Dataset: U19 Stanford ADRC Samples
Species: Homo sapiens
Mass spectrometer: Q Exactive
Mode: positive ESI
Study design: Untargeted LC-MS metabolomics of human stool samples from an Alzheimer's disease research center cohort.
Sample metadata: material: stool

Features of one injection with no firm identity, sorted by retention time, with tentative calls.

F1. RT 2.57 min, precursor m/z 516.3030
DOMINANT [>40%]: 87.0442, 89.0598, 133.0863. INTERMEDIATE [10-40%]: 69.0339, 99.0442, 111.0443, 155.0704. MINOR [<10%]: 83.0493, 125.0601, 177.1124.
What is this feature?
Best ion formula, uncertain: C22H46NO12+.
Ranked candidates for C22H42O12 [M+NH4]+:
  OCCOCCOCCOCCOC1COC2C(OCCOCCOCCOCCO)COC12, p=28%
  O=C(CCCCC(=O)OCCOCCOCCOCCO)OCCOCCOCCOCCO, p=6%
  OCCOCCOCCOCCOCCOC1COC2C(OCCOCCOCCO)COC12 (in silico), p=3%
  none of these, p=63%
Fragment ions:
  m/z 69.0339 C4H5O+
  m/z 83.0493 C5H7O+
  m/z 87.0442 C4H7O2+
  m/z 89.0598 C4H9O2+
  m/z 99.0442 C5H7O2+
  m/z 111.0443 C6H7O2+
  m/z 125.0601 C7H9O2+
  m/z 133.0863 C6H13O3+
  m/z 155.0704 C8H11O3+
  m/z 177.1124 C8H17O4+

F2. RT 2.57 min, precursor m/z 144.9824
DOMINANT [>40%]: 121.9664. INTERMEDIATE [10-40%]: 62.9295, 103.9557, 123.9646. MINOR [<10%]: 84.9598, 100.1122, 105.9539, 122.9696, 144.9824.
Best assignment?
Likely inorganic or metal-containing ion.

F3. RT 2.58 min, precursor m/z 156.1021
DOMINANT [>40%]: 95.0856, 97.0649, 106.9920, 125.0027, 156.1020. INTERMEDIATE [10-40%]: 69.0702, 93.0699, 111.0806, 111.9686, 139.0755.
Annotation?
C8H14NO2+; most likely C8H13NO2 as [M+H]+. No structure assigned.
Fragment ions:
  m/z 69.0702 C5H9+
  m/z 93.0699 C7H9+
  m/z 95.0856 C7H11+
  m/z 97.0649 C6H9O+
  m/z 111.0806 C7H11O+
  m/z 139.0755 C8H11O2+
  m/z 156.1020 C8H14NO2+ precursor

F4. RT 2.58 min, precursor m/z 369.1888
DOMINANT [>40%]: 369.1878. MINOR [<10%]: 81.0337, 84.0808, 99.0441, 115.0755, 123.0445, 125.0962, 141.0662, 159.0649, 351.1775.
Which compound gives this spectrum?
Formula candidates: C15H25N6O5+ (score 0.28, explains 95%). Neutral losses: H2O to 351.1775. Low-mass fragments fit 141.0662 C6H9N2O2+, 125.0962 C8H13O+, 123.0445 C7H7O2+, 115.0755 C6H11O2+, 99.0441 C5H7O2+, 84.0808 C5H10N+, 81.0337 C5H5O+. Commonly read as 84.0808 (lysine or pipecolate immonium), though other structures fit.

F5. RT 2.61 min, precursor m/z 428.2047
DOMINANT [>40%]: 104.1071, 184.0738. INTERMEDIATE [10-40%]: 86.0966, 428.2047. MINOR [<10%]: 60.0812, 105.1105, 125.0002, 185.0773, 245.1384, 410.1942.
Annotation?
Likely the lipid LPC 9:1;O2 (C17H34NO9P, [M+H]+).
Fragment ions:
  m/z 60.0812 C3H10N+
  m/z 86.0966 C5H12N+
  m/z 104.1071 C5H14NO+
  m/z 125.0002 C2H6O4P+
  m/z 184.0738 C5H15NO4P+
  m/z 410.1942 C17H33NO8P+
  m/z 428.2047 C17H35NO9P+ precursor

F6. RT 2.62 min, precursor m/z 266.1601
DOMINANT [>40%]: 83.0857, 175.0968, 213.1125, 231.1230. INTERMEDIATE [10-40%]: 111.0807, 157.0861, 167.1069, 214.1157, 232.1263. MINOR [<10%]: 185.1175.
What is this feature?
Tentatively the lipid MG 8:1;O2 (C11H20O6, [M+NH4]+).
Fragment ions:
  m/z 83.0857 C6H11+
  m/z 111.0807 C7H11O+
  m/z 157.0861 C8H13O3+
  m/z 167.1069 C10H15O2+
  m/z 175.0968 C8H15O4+
  m/z 185.1175 C10H17O3+
  m/z 213.1125 C11H17O4+
  m/z 231.1230 C11H19O5+

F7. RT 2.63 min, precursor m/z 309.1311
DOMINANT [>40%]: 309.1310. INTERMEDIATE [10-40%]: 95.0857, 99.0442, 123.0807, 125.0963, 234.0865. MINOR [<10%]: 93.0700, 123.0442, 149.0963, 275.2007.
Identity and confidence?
C14H22NaO6+; most likely C14H22O6 as [M+Na]+. No structure assigned. Class: Benzene and substituted derivatives. A better scan would help confirm this.
Ranked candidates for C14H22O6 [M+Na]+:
  COc1cc(CCCO)cc(OC)c1OC(CO)CO, p=31%
  none of these, p=69%
Fragment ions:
  m/z 93.0700 C7H9+
  m/z 95.0857 C7H11+
  m/z 99.0442 C5H7O2+
  m/z 123.0442 C7H7O2+
  m/z 123.0807 C8H11O+
  m/z 125.0963 C8H13O+
  m/z 149.0963 C10H13O+
  m/z 234.0865 C11H15NaO4+•
  m/z 309.1310 C14H22NaO6+ precursor

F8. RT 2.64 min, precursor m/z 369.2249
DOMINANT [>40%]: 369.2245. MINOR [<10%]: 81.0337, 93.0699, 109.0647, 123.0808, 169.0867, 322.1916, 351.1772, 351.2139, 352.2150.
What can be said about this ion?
Best ion formula, uncertain: C18H34NaO6+.
Ranked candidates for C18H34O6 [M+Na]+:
  Sorbitan monolaurate, CCCCCCCCCCCC(=O)OCC(O)C1OCC(O)C1O, p=32%
  none of these, p=68%
Fragment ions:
  m/z 81.0337 C5H5O+
  m/z 93.0699 C7H9+
  m/z 109.0647 C7H9O+
  m/z 123.0808 C8H11O+
  m/z 169.0867 C9H13O3+
  m/z 351.2139 C18H32NaO5+
  m/z 369.2245 C18H34NaO6+ precursor

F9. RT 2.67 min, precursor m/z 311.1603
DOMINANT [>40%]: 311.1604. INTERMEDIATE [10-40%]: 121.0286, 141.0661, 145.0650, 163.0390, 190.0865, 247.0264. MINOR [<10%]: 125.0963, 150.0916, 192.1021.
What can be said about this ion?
Best ion formula, uncertain: C15H23N2O5+. The call may need more than this one scan.
Fragment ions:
  m/z 121.0286 C7H5O2+
  m/z 125.0963 C8H13O+
  m/z 141.0661 C6H9N2O2+
  m/z 145.0650 C10H9O+
  m/z 150.0916 C9H12NO+
  m/z 163.0390 C9H7O3+
  m/z 190.0865 C11H12NO2+
  m/z 192.1021 C11H14NO2+
  m/z 311.1604 C15H23N2O5+ precursor

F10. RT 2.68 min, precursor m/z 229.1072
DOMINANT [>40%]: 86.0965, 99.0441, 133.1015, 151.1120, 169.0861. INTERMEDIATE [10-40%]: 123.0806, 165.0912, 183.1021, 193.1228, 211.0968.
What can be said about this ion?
Neutral losses: H2O to 211.0968, CH2O2 to 183.1021, C2H4O2 to 169.0861, CH2O2 + H2O to 165.0912. Low-mass fragments fit 169.0861 C9H13O3+, 165.0912 C10H13O2+, 151.1120 C10H15O+, 123.0806 C8H11O+, 99.0441 C5H7O2+, 86.0965 C5H12N+. Commonly read as 86.0965 (leucine or isoleucine immonium), though other structures fit.

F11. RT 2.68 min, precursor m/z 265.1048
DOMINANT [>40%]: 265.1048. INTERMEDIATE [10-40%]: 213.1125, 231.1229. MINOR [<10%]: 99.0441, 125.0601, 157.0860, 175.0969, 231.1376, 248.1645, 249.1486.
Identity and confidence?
C12H18NaO5+; most likely C12H18O5 as [M+Na]+. No structure assigned.
Fragment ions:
  m/z 99.0441 C5H7O2+
  m/z 125.0601 C7H9O2+
  m/z 157.0860 C8H13O3+
  m/z 175.0969 C8H15O4+
  m/z 213.1125 C11H17O4+
  m/z 265.1048 C12H18NaO5+ precursor

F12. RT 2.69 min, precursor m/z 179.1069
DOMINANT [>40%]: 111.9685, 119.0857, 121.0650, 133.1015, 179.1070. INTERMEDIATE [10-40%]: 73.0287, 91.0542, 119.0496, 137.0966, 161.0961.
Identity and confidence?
Neutral losses: H2O to 161.0961, C2H2O to 137.0966, CH2O2 to 133.1015, C2H4O2 to 119.0857. Low-mass fragments fit 137.0966 C9H13O+, 133.1015 C10H13+, 121.0650 C8H9O+, 119.0857 C9H11+, 91.0542 C7H7+, 73.0287 C3H5O2+. Commonly read as 91.0542 (benzyl or tropylium), though other structures fit.

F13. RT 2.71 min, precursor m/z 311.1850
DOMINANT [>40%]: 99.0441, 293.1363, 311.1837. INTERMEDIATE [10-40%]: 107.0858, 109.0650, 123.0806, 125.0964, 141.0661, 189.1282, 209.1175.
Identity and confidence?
Best ion formula, uncertain: C17H27O5+. A better scan would help confirm this.
Ranked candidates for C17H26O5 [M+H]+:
  Botrydial, CC(=O)OC1CC(C)C(C=O)C2(O)C1C(C)(C)CC2(C)C=O, p=17%
  none of these, p=83%
Fragment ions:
  m/z 99.0441 C5H7O2+
  m/z 107.0858 C8H11+
  m/z 109.0650 C7H9O+
  m/z 123.0806 C8H11O+
  m/z 125.0964 C8H13O+
  m/z 189.1282 C13H17O+
  m/z 209.1175 C12H17O3+
  m/z 311.1837 C17H27O5+ precursor

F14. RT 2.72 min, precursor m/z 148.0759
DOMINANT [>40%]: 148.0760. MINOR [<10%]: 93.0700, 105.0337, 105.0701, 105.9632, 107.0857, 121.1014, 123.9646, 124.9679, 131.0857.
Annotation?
Best ion formula, uncertain: C9H10NO+.

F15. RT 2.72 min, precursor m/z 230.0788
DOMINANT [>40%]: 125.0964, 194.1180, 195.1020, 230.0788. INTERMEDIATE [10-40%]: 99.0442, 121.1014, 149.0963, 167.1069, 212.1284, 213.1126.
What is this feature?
C11H13NNaO3+; most likely C11H13NO3 as [M+Na]+. No structure assigned. Another ion of the same compound would help confirm this.
Fragment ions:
  m/z 99.0442 C5H7O2+
  m/z 121.1014 C9H13+
  m/z 125.0964 C8H13O+
  m/z 149.0963 C10H13O+
  m/z 230.0788 C11H13NNaO3+ precursor

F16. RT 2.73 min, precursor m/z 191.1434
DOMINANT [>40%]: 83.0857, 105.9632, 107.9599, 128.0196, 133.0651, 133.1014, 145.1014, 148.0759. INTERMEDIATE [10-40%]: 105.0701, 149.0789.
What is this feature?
The ion is C13H19O+.

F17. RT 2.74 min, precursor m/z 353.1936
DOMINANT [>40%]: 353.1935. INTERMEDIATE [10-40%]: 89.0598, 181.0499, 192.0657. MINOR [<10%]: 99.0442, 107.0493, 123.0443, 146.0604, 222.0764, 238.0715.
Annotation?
Low-mass fragments fit 123.0443 C7H7O2+, 107.0493 C7H7O+, 99.0442 C5H7O2+, 89.0598 C4H9O2+. Commonly read as 89.0598 (polyethylene glycol unit), though other structures fit.

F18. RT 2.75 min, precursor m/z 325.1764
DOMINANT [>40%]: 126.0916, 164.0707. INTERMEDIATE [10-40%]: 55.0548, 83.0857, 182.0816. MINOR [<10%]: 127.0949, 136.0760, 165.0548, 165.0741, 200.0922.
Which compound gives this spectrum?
Best ion formula, uncertain: C16H25N2O5+.
Fragment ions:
  m/z 55.0548 C4H7+
  m/z 83.0857 C6H11+
  m/z 126.0916 C7H12NO+
  m/z 136.0760 C8H10NO+
  m/z 164.0707 C9H10NO2+
  m/z 165.0548 C9H9O3+
  m/z 182.0816 C9H12NO3+
  m/z 200.0922 C9H14NO4+

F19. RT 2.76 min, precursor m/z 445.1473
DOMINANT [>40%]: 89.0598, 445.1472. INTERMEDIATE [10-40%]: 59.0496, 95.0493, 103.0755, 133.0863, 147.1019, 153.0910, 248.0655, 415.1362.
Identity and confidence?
Best ion formula, uncertain: C21H26NaO9+.
Fragment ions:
  m/z 59.0496 C3H7O+
  m/z 89.0598 C4H9O2+
  m/z 95.0493 C6H7O+
  m/z 103.0755 C5H11O2+
  m/z 133.0863 C6H13O3+
  m/z 147.1019 C7H15O3+
  m/z 153.0910 C9H13O2+
  m/z 248.0655 C11H13NaO5+•
  m/z 415.1362 C20H24NaO8+
  m/z 445.1472 C21H26NaO9+ precursor

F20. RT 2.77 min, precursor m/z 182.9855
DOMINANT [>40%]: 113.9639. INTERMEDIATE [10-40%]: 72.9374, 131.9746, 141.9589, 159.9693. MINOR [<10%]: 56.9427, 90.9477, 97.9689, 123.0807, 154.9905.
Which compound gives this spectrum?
Likely inorganic or metal-containing ion.

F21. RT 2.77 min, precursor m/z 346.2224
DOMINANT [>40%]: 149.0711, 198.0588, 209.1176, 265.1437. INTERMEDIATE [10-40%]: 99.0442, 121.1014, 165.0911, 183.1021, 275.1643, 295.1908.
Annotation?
Best ion formula, uncertain: C17H32NO6+.
Fragment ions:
  m/z 99.0442 C5H7O2+
  m/z 121.1014 C9H13+
  m/z 165.0911 C10H13O2+
  m/z 183.1021 C10H15O3+
  m/z 265.1437 C15H21O4+
  m/z 275.1643 C17H23O3+

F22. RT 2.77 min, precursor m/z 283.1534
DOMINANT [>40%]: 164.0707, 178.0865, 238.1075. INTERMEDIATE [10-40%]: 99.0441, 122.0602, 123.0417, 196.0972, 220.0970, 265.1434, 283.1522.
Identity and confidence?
Neutral losses: H2O to 265.1434. Low-mass fragments fit 122.0602 C7H8NO+, 99.0441 C5H7O2+.

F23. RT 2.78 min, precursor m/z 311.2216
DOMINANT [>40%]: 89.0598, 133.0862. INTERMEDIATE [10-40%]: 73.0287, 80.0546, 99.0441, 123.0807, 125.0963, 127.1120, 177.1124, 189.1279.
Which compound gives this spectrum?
C18H31O4+; most likely C18H30O4 as [M+H]+. No structure assigned.
Fragment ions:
  m/z 73.0287 C3H5O2+
  m/z 99.0441 C5H7O2+
  m/z 123.0807 C8H11O+
  m/z 125.0963 C8H13O+
  m/z 127.1120 C8H15O+

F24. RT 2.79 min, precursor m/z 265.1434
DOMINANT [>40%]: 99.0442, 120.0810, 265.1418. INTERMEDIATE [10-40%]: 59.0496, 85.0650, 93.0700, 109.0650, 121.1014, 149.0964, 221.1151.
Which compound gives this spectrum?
Low-mass fragments fit 149.0964 C10H13O+, 121.1014 C9H13+, 120.0810 C8H10N+, 109.0650 C7H9O+, 99.0442 C5H7O2+, 93.0700 C7H9+, 85.0650 C5H9O+, 59.0496 C3H7O+. Commonly read as 120.0810 (phenylalanine immonium), though other structures fit.

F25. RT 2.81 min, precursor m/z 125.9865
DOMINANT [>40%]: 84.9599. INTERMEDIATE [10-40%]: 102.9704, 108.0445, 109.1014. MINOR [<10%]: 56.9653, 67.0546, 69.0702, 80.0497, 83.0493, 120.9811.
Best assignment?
Probably not a sample metabolite as such: calcium adduct ion, CaC3H4NO2+.

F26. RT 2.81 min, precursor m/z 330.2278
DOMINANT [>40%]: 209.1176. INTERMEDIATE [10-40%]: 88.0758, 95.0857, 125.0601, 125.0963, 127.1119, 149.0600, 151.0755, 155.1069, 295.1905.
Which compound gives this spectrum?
Best ion formula, uncertain: C17H32NO5+.
Ranked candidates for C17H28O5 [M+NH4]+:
  Arteether, CCOC1OC2OC3(C)CCC4C(C)CCC(C1C)C24OO3, p=10%
  4beta-acetoxy-9beta-10beta-15alpha-trihydroxyprobotrydial, CC(=O)OC1CC(C)C2C(O)C(O)C3(C)CC(C)(C)C1C23O, p=4%
  none of these, p=86%
Fragment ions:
  m/z 88.0758 C4H10NO+
  m/z 95.0857 C7H11+
  m/z 125.0601 C7H9O2+
  m/z 125.0963 C8H13O+
  m/z 127.1119 C8H15O+
  m/z 149.0600 C9H9O2+
  m/z 151.0755 C9H11O2+
  m/z 155.1069 C9H15O2+
  m/z 295.1905 C17H27O4+

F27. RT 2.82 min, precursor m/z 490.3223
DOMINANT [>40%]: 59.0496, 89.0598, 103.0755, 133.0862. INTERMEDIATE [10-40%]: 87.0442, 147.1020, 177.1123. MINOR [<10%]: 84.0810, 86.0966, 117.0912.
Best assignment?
[M+NH4]+ of C21H44O11, probably COCCOCCOCCOCCOCCOCCOCCOCCOCCOCCO. Class: Organooxygen compounds.
Ranked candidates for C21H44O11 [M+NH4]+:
  COCCOCCOCCOCCOCCOCCOCCOCCOCCOCCO, p=72%
  none of these, p=28%
Fragment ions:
  m/z 59.0496 C3H7O+
  m/z 87.0442 C4H7O2+
  m/z 89.0598 C4H9O2+
  m/z 103.0755 C5H11O2+ (piece *CCOCCOC)
  m/z 117.0912 C6H13O2+
  m/z 133.0862 C6H13O3+
  m/z 147.1020 C7H15O3+ (piece *CCOCCOCCOC)
  m/z 177.1123 C8H17O4+

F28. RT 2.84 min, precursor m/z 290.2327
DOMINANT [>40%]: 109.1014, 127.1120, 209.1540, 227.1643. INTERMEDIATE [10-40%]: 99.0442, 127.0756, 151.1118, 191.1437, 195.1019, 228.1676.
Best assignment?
C15H32NO4+; most likely C15H28O4 as [M+NH4]+. No structure assigned.
Fragment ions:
  m/z 99.0442 C5H7O2+
  m/z 109.1014 C8H13+
  m/z 127.0756 C7H11O2+
  m/z 127.1120 C8H15O+
  m/z 151.1118 C10H15O+
  m/z 191.1437 C13H19O+
  m/z 209.1540 C13H21O2+
  m/z 227.1643 C13H23O3+

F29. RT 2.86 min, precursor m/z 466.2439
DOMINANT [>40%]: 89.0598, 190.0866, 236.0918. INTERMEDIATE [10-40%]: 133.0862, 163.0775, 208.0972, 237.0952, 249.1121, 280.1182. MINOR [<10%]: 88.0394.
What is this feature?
Best ion formula, uncertain: C24H36NO8+.
Fragment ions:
  m/z 88.0394 C3H6NO2+
  m/z 89.0598 C4H9O2+
  m/z 133.0862 C6H13O3+
  m/z 190.0866 C11H12NO2+
  m/z 208.0972 C11H14NO3+
  m/z 236.0918 C12H14NO4+
  m/z 249.1121 C14H17O4+
  m/z 280.1182 C14H18NO5+

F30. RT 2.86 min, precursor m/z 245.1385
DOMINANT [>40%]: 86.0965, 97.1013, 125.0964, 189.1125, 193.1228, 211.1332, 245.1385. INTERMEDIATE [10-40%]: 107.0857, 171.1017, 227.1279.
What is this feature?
Neutral losses: H2O to 227.1279. Low-mass fragments fit 171.1017 C9H15O3+, 125.0964 C8H13O+, 107.0857 C8H11+, 97.1013 C7H13+, 86.0965 C5H12N+. Commonly read as 86.0965 (leucine or isoleucine immonium), though other structures fit.
